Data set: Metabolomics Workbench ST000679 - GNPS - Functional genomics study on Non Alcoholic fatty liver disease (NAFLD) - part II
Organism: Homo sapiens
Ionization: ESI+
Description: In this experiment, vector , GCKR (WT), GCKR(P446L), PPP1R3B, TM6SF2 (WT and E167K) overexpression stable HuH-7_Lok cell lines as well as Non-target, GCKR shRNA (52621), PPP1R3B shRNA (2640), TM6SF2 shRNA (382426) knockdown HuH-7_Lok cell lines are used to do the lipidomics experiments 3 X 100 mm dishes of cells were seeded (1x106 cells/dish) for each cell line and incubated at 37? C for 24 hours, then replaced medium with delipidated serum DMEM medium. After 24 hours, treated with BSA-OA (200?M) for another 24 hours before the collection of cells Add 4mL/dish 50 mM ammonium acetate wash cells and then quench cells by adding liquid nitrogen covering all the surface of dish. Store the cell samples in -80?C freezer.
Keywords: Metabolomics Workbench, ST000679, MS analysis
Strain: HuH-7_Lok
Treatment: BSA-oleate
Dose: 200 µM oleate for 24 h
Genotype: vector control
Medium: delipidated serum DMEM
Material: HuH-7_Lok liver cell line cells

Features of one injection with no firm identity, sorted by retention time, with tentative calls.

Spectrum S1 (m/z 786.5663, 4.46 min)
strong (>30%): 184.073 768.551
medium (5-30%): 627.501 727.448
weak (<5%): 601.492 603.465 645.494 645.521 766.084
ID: Best ion formula, uncertain: C43H81NO9P+.
Fragment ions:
  768.551: C43H79NO8P+ (loss of H2O)
  627.501: C40H67O5+ (loss of C3H14NO4P)
  184.073: C5H15NO4P+

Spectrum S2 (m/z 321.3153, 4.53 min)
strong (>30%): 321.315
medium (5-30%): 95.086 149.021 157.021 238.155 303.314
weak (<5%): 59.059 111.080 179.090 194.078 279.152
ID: Best ion formula, uncertain: C22H41O+. Another ion of the same compound would help confirm this.

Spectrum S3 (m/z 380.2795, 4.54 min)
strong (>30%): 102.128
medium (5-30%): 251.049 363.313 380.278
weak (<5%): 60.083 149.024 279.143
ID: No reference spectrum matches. Formula candidates: C22H38NO4+ 0.18. Small ions: 102.128 C6H16N+.

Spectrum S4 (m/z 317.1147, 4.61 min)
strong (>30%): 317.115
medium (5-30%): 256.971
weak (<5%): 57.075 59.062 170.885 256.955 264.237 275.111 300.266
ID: Best ion formula, uncertain: C16H22KO4+. Another ion of the same compound would help confirm this.

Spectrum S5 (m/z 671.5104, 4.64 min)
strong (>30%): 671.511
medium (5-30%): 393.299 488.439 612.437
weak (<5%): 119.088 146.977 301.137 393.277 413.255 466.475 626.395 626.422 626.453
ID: Likely the lipid SM 30:0;O2 (C35H73N2O6P, [M+Na]+).
Fragment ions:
  671.511: C35H73N2NaO6P+ (precursor)
  612.437: C32H64NNaO6P+ (loss of C3H9N)

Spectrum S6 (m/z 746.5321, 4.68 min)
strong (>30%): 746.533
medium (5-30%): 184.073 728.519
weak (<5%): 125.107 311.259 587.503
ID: A weak lead: PC 32:2;O, C40H76NO9P, [M+H]+.
Fragment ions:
  746.533: C40H77NO9P+ (precursor)
  728.519: C40H75NO8P+ (loss of H2O)
  587.503: C38H67O4+ (loss of C2H10NO5P)
  184.073: C5H15NO4P+

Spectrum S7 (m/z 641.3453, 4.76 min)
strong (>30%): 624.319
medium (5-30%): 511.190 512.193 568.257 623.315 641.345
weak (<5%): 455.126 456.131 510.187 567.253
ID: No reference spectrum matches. Formula candidates: C26H54N2NaO14+ 0.12. Precursor loses NH3 to 624.319.

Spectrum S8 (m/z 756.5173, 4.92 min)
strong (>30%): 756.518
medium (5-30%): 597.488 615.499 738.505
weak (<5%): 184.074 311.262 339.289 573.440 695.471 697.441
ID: Best ion formula, uncertain: C41H75NO9P+.
Fragment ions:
  756.518: C41H75NO9P+ (precursor)
  738.505: C41H73NO8P+ (loss of H2O)
  615.499: C39H67O5+ (loss of C2H8NO4P)
  339.289: C21H39O3+
  184.074: C5H15NO4P+
